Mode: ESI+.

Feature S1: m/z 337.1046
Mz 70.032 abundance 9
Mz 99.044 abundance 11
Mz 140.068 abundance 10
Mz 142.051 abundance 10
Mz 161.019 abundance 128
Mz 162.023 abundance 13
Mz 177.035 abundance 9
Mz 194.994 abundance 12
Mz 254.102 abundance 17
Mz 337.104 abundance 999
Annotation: Best ion formula, uncertain: C18H18NaO5+. This scan alone may not settle the call. RT 0.5 min.

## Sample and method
Species: Homo sapiens
Mass spectrometer: Q Exactive
Time: day 5
Method: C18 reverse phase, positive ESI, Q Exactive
Extract: ethanol-water (9:1)
Material: oral cavity swab
Accession: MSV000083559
